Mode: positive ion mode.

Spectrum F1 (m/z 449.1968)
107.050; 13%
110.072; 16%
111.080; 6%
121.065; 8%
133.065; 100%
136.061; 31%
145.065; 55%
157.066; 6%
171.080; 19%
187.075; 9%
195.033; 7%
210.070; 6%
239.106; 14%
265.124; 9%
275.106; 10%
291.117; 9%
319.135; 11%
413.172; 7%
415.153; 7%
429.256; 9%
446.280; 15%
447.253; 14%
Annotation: Ion C27H29O6+, likely [M+H]+ of C27H28O6; structure open. It comes off at 264 s.
Peak formulas, by exact mass: m/z 415.153 C26H23O5+ loss of CH6O; m/z 319.135 C21H19O3+; m/z 265.124 C18H17O2+; m/z 187.075 C12H11O2+; m/z 157.066 C11H9O+; m/z 145.065 C10H9O+; m/z 133.065 C9H9O+; m/z 121.065 C8H9O+; m/z 111.080 C7H11O+; m/z 107.050 C7H7O+

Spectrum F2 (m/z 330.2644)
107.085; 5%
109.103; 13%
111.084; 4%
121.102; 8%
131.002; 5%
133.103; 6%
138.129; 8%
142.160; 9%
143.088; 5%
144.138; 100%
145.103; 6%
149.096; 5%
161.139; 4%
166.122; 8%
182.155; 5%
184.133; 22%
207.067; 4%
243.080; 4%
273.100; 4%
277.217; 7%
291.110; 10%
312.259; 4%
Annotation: Ion C18H36NO4+, likely [M+H]+ of C18H35NO4; structure open. It comes off at 265 s.
Possible structures for C18H35NO4 [M+H]+ (probability): N,1-dihydroxy-1-oxooctadec-9-en-9-amine oxide, CCCCCCCCC=C(CCCCCCCC(=O)O)[NH+]([O-])O (5%); O=C(O)CCCCCCCCC(=O)NCCCCCCCCO (in silico) (3%); not listed (92%)
Peak formulas, by exact mass: m/z 277.217 C18H29O2+ loss of 2 H2O + NH3; m/z 184.133 C10H18NO2+; m/z 182.155 C11H20NO+; m/z 166.122 C10H16NO+; m/z 149.096 C10H13O+; m/z 145.103 C11H13+; m/z 144.138 C8H18NO+; m/z 142.160 C9H20N+; m/z 133.103 C10H13+; m/z 121.102 C9H13+; m/z 109.103 C8H13+; m/z 107.085 C8H11+

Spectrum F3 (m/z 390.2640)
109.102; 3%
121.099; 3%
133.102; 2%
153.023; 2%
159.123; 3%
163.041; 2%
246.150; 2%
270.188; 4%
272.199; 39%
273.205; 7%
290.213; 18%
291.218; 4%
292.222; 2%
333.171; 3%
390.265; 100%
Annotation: Ion C23H36NO4+, likely [M+H]+ of C23H35NO4; structure open. It comes off at 268 s.
Peak formulas, by exact mass: m/z 390.265 C23H36NO4+ (precursor); m/z 290.213 C18H28NO2+; m/z 246.150 C15H20NO2+; m/z 133.102 C10H13+; m/z 109.102 C8H13+

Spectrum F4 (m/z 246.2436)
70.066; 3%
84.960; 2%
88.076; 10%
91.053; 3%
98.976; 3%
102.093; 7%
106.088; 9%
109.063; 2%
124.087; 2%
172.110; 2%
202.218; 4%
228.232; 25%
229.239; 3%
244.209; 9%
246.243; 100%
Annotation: Ion formula C14H32NO2+; adduct and structure open. A better scan would help confirm this. It comes off at 273 s.
Peak formulas, by exact mass: m/z 246.243 C14H32NO2+ (precursor); m/z 228.232 C14H30NO+ loss of H2O; m/z 202.218 C12H28NO+ loss of C2H4O

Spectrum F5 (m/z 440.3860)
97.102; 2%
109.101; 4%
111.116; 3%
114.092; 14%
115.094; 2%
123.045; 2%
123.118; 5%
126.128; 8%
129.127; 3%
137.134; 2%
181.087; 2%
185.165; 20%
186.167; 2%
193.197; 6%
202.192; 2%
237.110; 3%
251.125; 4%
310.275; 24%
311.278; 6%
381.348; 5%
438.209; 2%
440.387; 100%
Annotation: Ion formula probably C25H50N3O3+. It comes off at 274 s.
Peak formulas, by exact mass: m/z 440.387 C25H50N3O3+ (precursor); m/z 381.348 C23H45N2O2+ loss of C2H5NO; m/z 310.275 C19H36NO2+; m/z 202.192 C10H24N3O+; m/z 193.197 C14H25+; m/z 185.165 C10H21N2O+; m/z 181.087 C10H13O3+; m/z 137.134 C10H17+; m/z 126.128 C8H16N+; m/z 123.118 C9H15+; m/z 114.092 C6H12NO+; m/z 111.116 C8H15+; m/z 109.101 C8H13+; m/z 97.102 C7H13+

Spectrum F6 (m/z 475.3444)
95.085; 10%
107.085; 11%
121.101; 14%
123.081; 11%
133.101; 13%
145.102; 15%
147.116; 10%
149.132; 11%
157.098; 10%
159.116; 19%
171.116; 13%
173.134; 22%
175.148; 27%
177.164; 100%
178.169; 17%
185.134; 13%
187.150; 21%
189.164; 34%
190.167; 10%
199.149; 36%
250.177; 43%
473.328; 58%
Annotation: Ion C29H47O5+, likely [M+H]+ of C29H46O5; structure open. It comes off at 300 s.
Peak formulas, by exact mass: m/z 199.149 C15H19+; m/z 189.164 C14H21+; m/z 187.150 C14H19+; m/z 185.134 C14H17+; m/z 177.164 C13H21+; m/z 175.148 C13H19+; m/z 173.134 C13H17+; m/z 149.132 C11H17+; m/z 145.102 C11H13+; m/z 133.101 C10H13+; m/z 123.081 C8H11O+; m/z 121.101 C9H13+; m/z 107.085 C8H11+; m/z 95.085 C7H11+

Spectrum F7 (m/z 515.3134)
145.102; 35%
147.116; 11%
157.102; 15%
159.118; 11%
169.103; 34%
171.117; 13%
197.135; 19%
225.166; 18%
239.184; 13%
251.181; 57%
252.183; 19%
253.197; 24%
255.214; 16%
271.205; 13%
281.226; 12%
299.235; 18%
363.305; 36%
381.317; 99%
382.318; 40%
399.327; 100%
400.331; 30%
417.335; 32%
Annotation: Mass differences fit H3PO4 to 417.335. By mass alone: 159.118 C12H15+, 157.102 C12H13+, 145.102 C11H13+. It comes off at 302 s.

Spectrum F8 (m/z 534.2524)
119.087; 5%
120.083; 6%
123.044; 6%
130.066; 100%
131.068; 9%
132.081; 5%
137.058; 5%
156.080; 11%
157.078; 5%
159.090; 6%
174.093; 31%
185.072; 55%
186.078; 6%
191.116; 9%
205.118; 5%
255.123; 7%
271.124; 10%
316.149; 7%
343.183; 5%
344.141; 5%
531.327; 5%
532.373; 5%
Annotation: By mass alone: 132.081 C9H10N+, 130.066 C9H8N+. Often a marker: 130.066 (indole methylene); isomers are possible. It comes off at 304 s.

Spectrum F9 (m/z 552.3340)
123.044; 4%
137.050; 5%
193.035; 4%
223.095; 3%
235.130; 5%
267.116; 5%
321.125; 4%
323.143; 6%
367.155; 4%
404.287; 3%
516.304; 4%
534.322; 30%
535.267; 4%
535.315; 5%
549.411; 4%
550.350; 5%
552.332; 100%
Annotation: Ion formula probably C33H46NO6+. A better scan would help confirm this. It comes off at 308 s.

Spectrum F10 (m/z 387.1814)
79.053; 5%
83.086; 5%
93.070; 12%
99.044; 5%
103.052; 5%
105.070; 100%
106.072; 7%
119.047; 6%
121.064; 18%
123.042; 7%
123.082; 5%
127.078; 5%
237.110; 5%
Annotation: Tentatively Cc1ccc(C2OC3COC(c4ccc(C)cc4)OC3C(C(O)CO)O2)cc1 (C22H26O6, [M+H]+). A better scan would help confirm this. It comes off at 316 s.
Possible structures for C22H26O6 [M+H]+ (probability): Cc1ccc(C2OC3COC(c4ccc(C)cc4)OC3C(C(O)CO)O2)cc1 (60%); Cc1ccccc1C1OC2COC(c3ccccc3C)OC2C(C(O)CO)O1 (3%); not listed (37%)
Peak formulas, by exact mass: m/z 105.070 C8H9+; m/z 99.044 C5H7O2+; m/z 93.070 C7H9+; m/z 83.086 C6H11+; m/z 79.053 C6H7+

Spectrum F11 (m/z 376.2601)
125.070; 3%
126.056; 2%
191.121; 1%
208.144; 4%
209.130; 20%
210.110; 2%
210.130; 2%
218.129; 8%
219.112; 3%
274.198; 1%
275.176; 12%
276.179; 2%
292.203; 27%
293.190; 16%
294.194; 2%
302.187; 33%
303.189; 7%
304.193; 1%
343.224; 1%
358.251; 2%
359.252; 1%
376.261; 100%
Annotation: Likely CC(C)(C)C(=O)Nc1cc(NC(=O)C(C)(C)C)cc(NC(=O)C(C)(C)C)c1 (C21H33N3O3, [M+H]+). It comes off at 329 s.
Possible structures for C21H33N3O3 [M+H]+ (probability): CC(C)(C)C(=O)Nc1cc(NC(=O)C(C)(C)C)cc(NC(=O)C(C)(C)C)c1 (71%); not listed (29%)
Peak formulas, by exact mass: m/z 376.261 C21H34N3O3+ (precursor); m/z 358.251 C21H32N3O2+ loss of H2O; m/z 302.187 C17H24N3O2+ loss of C4H10O; m/z 292.203 C16H26N3O2+ from *Nc1cc(NC(=O)C(C)(C)C)cc(NC(=O)C(C)(C)C)c1; m/z 275.176 C16H23N2O2+ from *c1cc(NC(=O)C(C)(C)C)cc(NC(=O)C(C)(C)C)c1; m/z 218.129 C12H16N3O+; m/z 209.130 C11H17N2O2+; m/z 126.056 C6H8NO2+

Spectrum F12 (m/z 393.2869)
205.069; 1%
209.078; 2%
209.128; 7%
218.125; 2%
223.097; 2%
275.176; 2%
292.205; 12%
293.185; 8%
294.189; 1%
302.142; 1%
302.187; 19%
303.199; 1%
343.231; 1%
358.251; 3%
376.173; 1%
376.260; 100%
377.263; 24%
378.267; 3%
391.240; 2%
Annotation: Tentatively CC(C)(C)C(=O)Nc1cc(NC(=O)C(C)(C)C)cc(NC(=O)C(C)(C)C)c1 (C21H33N3O3, [M+NH4]+). It comes off at 331 s.
Possible structures for C21H33N3O3 [M+NH4]+ (probability): CC(C)(C)C(=O)Nc1cc(NC(=O)C(C)(C)C)cc(NC(=O)C(C)(C)C)c1 (67%); N-[3,5-bis(2-methylbutanoylamino)phenyl]-2-methylbutanamide, CCC(C)C(=O)Nc1cc(NC(=O)C(C)CC)cc(NC(=O)C(C)CC)c1 (5%); not listed (28%)
Peak formulas, by exact mass: m/z 376.260 C21H34N3O3+ loss of NH3; m/z 293.185 C16H25N2O3+; m/z 292.205 C18H28O3+•

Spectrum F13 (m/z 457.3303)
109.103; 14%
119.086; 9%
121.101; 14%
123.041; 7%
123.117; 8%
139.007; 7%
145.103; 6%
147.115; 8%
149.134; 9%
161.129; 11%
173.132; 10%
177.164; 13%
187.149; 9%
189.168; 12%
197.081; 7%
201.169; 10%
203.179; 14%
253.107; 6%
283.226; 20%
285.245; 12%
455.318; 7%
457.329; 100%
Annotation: By mass alone: 149.134 C11H17+, 123.117 C9H15+, 119.086 C9H11+. It comes off at 352 s.

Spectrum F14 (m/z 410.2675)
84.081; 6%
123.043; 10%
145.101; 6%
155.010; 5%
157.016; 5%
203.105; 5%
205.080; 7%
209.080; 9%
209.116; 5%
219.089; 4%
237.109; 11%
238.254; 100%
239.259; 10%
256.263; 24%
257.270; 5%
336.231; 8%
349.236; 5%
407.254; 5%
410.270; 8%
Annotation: Likely the lipid LPE O-14:1 (C19H40NO6P, [M+H]+). It comes off at 356 s.
Peak formulas, by exact mass: m/z 410.270 C19H41NO6P+ (precursor); m/z 336.231 C16H35NO4P+ loss of C3H6O2; m/z 256.263 C16H34NO+; m/z 238.254 C16H32N+; m/z 145.101 C11H13+; m/z 84.081 C5H10N+

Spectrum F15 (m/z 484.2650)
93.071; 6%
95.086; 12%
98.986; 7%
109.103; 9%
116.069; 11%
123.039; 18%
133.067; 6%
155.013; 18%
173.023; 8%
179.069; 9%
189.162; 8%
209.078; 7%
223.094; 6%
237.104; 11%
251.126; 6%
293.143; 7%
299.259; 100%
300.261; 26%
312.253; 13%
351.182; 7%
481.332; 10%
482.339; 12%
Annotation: Likely the lipid LPS 15:0 (C21H42NO9P, [M+H]+). It comes off at 358 s.
Peak formulas, by exact mass: m/z 351.182 C19H27O6+; m/z 312.253 C18H34NO3+; m/z 299.259 C18H35O3+; m/z 173.023 C3H10O6P+; m/z 109.103 C8H13+; m/z 98.986 H4O4P+; m/z 95.086 C7H11+; m/z 93.071 C7H9+

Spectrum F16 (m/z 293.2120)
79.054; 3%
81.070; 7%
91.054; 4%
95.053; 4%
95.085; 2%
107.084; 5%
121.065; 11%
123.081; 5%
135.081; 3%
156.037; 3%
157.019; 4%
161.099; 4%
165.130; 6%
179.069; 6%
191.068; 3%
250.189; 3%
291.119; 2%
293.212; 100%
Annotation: Ion formula probably C18H29O3+. It comes off at 371 s.

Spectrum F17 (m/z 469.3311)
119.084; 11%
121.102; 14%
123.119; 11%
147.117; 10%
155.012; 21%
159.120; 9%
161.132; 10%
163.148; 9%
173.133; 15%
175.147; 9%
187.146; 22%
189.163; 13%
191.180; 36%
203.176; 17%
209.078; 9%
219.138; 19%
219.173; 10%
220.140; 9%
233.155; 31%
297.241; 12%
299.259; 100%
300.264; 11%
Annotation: Ion formula C30H45O4+; adduct and structure open. A better scan would help confirm this. It comes off at 373 s.
Peak formulas, by exact mass: m/z 299.259 C18H35O3+; m/z 233.155 C15H21O2+; m/z 219.138 C14H19O2+; m/z 191.180 C14H23+; m/z 173.133 C13H17+; m/z 163.148 C12H19+; m/z 161.132 C12H17+; m/z 147.117 C11H15+; m/z 121.102 C9H13+

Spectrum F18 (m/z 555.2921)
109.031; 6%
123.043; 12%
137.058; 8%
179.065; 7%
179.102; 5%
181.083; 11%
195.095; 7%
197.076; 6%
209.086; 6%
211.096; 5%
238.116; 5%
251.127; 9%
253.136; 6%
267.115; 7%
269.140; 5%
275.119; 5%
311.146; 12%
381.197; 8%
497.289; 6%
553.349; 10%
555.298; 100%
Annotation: Ion formula probably C30H44NaO8+. A better scan would help confirm this. It comes off at 377 s.

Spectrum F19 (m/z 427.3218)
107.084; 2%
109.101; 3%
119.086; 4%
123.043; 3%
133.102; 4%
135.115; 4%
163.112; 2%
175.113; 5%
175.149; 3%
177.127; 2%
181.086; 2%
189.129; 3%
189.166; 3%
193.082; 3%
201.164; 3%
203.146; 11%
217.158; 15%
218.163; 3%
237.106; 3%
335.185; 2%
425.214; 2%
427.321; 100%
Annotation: Ion formula C28H43O3+; adduct and structure open. A better scan would help confirm this. It comes off at 384 s.

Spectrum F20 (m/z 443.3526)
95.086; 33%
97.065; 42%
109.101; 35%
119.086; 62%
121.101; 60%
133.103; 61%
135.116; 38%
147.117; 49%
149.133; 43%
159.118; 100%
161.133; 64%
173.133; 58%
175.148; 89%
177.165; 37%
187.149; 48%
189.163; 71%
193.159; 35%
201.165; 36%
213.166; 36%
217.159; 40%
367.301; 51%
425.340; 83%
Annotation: Ion C29H47O3+, likely [M+H]+ of C29H46O3; structure open. It comes off at 392 s.
Peak formulas, by exact mass: m/z 367.301 C26H39O+ loss of C3H8O2; m/z 217.159 C15H21O+; m/z 201.165 C15H21+; m/z 193.159 C13H21O+; m/z 187.149 C14H19+; m/z 177.165 C13H21+; m/z 175.148 C13H19+; m/z 173.133 C13H17+; m/z 161.133 C12H17+; m/z 159.118 C12H15+; m/z 149.133 C11H17+; m/z 147.117 C11H15+; m/z 135.116 C10H15+; m/z 133.103 C10H13+; m/z 121.101 C9H13+; m/z 119.086 C9H11+; m/z 109.101 C8H13+; m/z 97.065 C6H9O+; m/z 95.086 C7H11+

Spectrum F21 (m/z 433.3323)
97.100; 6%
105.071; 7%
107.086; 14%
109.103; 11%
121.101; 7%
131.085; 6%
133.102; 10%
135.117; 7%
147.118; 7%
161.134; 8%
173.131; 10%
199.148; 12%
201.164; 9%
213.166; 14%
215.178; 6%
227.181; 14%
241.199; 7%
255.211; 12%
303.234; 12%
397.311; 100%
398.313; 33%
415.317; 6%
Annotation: [M+H-H2O]+ of C27H46O5; probably trihydroxycholestanoic acid, CC(CCCC(C)C1CCC2C3C(O)CC4CC(O)CCC4(C)C3CC(O)C12C)C(=O)O or a near isomer. It comes off at 393 s.
Possible structures (probability): trihydroxycholestanoic acid, CC(CCCC(C)C1CCC2C3C(O)CC4CC(O)CCC4(C)C3CC(O)C12C)C(=O)O as [M+H-H2O]+ (13%); 3beta,7alpha-Dihydroxy-5-cholestenoate, CC(CCCC(C)C1CCC2C3C(O)C=C4CC(O)CCC4(C)C3CCC12C)C(=O)O as [M+H]+ (4%); 3beta,4beta-dihydroxycholest-5-en-26-oate, CC(CCCC(C)C1CCC2C3CC=C4C(O)C(O)CCC4(C)C3CCC12C)C(=O)O as [M+H]+ (4%); not listed (79%)
Peak formulas, by exact mass: m/z 397.311 C27H41O2+ loss of 2 H2O; m/z 303.234 C20H31O2+; m/z 255.211 C19H27+; m/z 227.181 C17H23+; m/z 201.164 C15H21+; m/z 199.148 C15H19+; m/z 161.134 C12H17+; m/z 147.118 C11H15+; m/z 135.117 C10H15+; m/z 133.102 C10H13+; m/z 131.085 C10H11+; m/z 121.101 C9H13+; m/z 107.086 C8H11+; m/z 105.071 C8H9+

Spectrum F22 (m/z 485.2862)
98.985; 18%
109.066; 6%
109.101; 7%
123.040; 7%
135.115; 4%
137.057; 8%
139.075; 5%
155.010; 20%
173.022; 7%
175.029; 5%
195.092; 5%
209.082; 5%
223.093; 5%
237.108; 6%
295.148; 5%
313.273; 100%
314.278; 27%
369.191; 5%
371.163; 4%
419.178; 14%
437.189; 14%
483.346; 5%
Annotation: Likely the lipid LPG 16:0 (C22H45O9P, [M+H]+). It comes off at 403 s.
Peak formulas, by exact mass: m/z 313.273 C19H37O3+; m/z 209.082 C11H13O4+; m/z 173.022 C3H10O6P+; m/z 155.010 C3H8O5P+; m/z 139.075 C8H11O2+; m/z 109.101 C8H13+; m/z 109.066 C7H9O+; m/z 98.985 H4O4P+

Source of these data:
Sample origin: Rhinoceros unicornis
MS platform: maXis
Study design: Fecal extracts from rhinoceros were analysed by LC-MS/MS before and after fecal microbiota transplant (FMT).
Method: maXis C18 UHPLC positive
Extract: methanol
Material: feces
Project: SD Zoo - Rhino FMT - Maxis
Accession: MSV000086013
